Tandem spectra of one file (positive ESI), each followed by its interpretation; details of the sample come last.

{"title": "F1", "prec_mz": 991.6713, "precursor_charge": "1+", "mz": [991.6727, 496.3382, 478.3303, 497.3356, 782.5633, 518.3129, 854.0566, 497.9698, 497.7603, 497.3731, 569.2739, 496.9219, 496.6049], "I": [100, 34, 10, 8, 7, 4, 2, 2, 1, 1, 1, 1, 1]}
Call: A weak lead: LPC 16:0, C24H50NO7P, [2M+H]+. Another ion of the same compound would help confirm this. Confidence 0.60. tR 191 s.

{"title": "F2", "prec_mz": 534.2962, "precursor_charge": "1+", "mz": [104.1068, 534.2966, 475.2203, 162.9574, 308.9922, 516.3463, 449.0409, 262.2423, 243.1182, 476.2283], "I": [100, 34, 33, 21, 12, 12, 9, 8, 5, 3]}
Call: Probably LPC 16:0, C24H50NO7P, as [M+K]+. Confidence 0.76. tR 195 s.
Peak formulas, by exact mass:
- 104.1068 = C5H14NO+
- 475.2203 = C21H41KO7P+ (C3H9N lost)
- 534.2966 = precursor

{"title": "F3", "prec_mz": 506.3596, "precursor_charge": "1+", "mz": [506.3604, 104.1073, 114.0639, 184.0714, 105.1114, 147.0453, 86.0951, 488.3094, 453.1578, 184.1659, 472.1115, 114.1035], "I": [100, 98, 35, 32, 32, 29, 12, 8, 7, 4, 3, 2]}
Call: Best ion formula, uncertain: C26H53NO6P+. Another ion of the same compound would help confirm this. Confidence 0.62. tR 225 s.
Peak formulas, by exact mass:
- 104.1073 = C5H14NO+
- 506.3604 = precursor

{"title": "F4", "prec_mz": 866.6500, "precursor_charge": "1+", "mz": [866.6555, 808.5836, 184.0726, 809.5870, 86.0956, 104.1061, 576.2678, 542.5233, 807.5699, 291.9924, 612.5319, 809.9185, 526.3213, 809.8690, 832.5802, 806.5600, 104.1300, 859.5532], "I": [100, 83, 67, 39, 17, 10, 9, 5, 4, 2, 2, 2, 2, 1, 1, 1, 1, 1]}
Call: By mass alone: 104.1061 C5H14NO+, 86.0956 C5H12N+. No confident formula. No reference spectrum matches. tR 233 s.

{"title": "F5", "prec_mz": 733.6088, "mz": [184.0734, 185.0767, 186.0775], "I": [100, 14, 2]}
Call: Best ion formula, uncertain: C41H84N2O6P+. What was isolated is the M+2 isotope of that ion. Confidence 0.87. tR 239 s.

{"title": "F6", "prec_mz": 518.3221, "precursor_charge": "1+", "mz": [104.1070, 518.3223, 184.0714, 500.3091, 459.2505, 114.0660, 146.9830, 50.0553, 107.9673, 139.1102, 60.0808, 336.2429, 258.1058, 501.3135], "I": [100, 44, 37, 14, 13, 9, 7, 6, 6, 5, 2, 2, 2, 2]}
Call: Ion C26H49NO7P+, likely [M+H]+ of C26H48NO7P; structure open. Likely class: Glycerophospholipids. Confidence 0.85. tR 246 s.
Peak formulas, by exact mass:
- 104.1070 = C5H14NO+
- 146.9830 = C4H4O4P+
- 459.2505 = C23H40O7P+ (C3H9N lost)
- 500.3091 = C26H47NO6P+ (H2O lost)
- 518.3223 = precursor

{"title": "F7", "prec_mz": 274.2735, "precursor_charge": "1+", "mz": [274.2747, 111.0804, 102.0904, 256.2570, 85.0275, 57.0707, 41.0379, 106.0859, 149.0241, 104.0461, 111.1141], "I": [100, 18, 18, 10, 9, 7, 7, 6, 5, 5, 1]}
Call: Best ion formula, uncertain: C16H36NO2+. Confidence 0.85. tR 286 s.
Structure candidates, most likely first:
- Palmitic acid, CCCCCCCCCCCCCCCC(=O)O as [M+NH4]+ 0.30
- Lauryldiethanolamine, CCCCCCCCCCCCN(CCO)CCO as [M+H]+ 0.06
- Methyl pentadecanoate, CCCCCCCCCCCCCCC(=O)OC as [M+NH4]+ 0.04
- not listed 0.60
Peak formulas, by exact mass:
- 41.0379 = C3H5+
- 57.0707 = C4H9+
- 102.0904 = C5H12NO+
- 106.0859 = C4H12NO2+
- 111.0804 = C7H11O+
- 274.2747 = precursor

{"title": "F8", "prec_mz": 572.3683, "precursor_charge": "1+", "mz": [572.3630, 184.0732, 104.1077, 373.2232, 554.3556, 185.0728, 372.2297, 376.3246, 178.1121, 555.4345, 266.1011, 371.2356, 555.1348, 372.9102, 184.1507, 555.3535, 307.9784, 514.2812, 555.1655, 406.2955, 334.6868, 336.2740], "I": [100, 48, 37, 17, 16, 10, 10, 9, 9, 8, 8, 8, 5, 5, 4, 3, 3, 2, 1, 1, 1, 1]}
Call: Best ion formula, uncertain: C28H56NNaO7P+. Confidence 0.51. tR 290 s.
Peak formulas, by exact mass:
- 104.1077 = C5H14NO+
- 371.2356 = C20H36O4P+
- 554.3556 = C28H54NNaO6P+ (H2O lost)
- 572.3630 = precursor

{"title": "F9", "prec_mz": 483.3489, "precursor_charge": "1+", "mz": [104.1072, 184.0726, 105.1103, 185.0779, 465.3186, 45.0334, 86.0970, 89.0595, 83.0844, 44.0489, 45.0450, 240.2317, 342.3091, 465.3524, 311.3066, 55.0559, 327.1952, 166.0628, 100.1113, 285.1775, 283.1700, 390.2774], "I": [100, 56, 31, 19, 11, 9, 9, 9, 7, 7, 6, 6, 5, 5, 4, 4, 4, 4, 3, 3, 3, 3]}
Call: By mass alone: 104.1072 C5H14NO+, 89.0595 C4H9O2+, 86.0970 C5H12N+, 83.0844 C6H11+, 45.0334 C2H5O+, 44.0489 C2H6N+. Commonly read as 104.1072 (choline), though other structures fit. No confident formula. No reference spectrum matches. tR 295 s.

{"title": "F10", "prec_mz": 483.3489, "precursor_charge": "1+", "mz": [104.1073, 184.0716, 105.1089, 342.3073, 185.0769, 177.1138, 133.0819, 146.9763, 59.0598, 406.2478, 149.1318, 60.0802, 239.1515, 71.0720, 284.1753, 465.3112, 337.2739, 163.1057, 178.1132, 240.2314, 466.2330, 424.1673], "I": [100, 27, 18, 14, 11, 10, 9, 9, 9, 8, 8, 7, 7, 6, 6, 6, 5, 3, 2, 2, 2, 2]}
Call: By mass alone: 149.1318 C11H17+, 104.1073 C5H14NO+, 60.0802 C3H10N+, 59.0598 C2H7N2+. Commonly read as 104.1073 (choline), though other structures fit. No confident formula. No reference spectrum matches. tR 298 s.

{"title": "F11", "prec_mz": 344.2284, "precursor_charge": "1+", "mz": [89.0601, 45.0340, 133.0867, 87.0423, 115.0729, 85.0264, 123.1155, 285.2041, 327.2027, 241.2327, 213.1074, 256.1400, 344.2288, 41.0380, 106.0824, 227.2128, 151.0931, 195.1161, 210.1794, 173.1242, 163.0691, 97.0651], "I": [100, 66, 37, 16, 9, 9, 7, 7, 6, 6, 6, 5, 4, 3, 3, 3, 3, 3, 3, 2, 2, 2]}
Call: Likely heptaethylene glycol, OCCOCCOCCOCCOCCOCCOCCO or a close isomer (C14H30O8, [M+NH4]+). Likely class: Organooxygen compounds. Confidence 0.85. tR 303 s.
Structure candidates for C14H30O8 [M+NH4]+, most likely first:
- heptaethylene glycol, OCCOCCOCCOCCOCCOCCOCCO 0.43
- not listed 0.57
Peak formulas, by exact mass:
- 45.0340 = C2H5O+
- 89.0601 = C4H9O2+
- 123.1155 = C9H15+
- 133.0867 = C6H13O3+
- 256.1400 = C9H22NO7+ (C5H12O lost)
- 327.2027 = C14H31O8+ (NH3 lost)
- 344.2288 = precursor

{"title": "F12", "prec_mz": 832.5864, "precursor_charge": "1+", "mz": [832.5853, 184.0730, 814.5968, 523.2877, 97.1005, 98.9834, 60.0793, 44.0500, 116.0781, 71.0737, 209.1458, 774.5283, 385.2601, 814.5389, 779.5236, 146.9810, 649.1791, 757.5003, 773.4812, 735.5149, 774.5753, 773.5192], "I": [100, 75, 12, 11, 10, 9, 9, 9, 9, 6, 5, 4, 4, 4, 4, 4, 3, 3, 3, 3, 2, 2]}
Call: Probably PC 40:7, C48H82NO8P, as [M+H]+. Confidence 0.75. tR 305 s.
Peak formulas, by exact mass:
- 44.0500 = C2H6N+
- 97.1005 = C7H13+
- 98.9834 = H4O4P+
- 832.5853 = precursor

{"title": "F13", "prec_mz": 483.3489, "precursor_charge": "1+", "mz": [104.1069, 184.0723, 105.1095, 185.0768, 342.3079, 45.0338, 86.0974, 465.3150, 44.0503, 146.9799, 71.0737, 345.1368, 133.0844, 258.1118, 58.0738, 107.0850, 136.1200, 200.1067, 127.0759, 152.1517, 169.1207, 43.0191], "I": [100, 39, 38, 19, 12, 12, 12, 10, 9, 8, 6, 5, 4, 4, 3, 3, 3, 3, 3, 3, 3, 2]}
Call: By mass alone: 104.1069 C5H14NO+, 86.0974 C5H12N+, 45.0338 C2H5O+, 44.0503 C2H6N+. Commonly read as 104.1069 (choline), though other structures fit. No confident formula. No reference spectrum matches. tR 310 s.

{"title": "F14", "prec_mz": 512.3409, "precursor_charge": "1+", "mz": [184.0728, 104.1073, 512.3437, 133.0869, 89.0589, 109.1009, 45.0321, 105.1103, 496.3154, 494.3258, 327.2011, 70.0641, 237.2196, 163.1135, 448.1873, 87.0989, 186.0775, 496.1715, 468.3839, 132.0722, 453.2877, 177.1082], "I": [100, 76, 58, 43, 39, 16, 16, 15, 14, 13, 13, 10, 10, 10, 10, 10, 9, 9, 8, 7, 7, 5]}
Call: By mass alone: 109.1009 C8H13+, 104.1073 C5H14NO+, 89.0589 C4H9O2+, 70.0641 C4H8N+. Commonly read as 104.1073 (choline), 89.0589 (polyethylene glycol unit), though other structures fit. No confident formula. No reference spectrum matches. tR 366 s.

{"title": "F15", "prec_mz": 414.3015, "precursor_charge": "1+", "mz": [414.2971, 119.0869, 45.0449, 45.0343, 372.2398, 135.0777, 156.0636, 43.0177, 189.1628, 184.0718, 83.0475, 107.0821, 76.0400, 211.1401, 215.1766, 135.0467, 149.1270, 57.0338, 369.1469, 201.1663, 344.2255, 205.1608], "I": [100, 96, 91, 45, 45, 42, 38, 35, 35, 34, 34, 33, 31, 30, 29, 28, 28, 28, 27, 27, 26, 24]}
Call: By mass alone: 149.1270 C6H17N2O2+, 76.0400 C2H6NO2+, 57.0338 C3H5O+, 45.0343 C2H5O+, 43.0177 C2H3O+. No confident formula. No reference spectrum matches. tR 383 s.

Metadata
Organism or sample type: Homo sapiens
MS platform: 6545 Q-TOF LC/MS
Dose: 10 uL injection
Dataset: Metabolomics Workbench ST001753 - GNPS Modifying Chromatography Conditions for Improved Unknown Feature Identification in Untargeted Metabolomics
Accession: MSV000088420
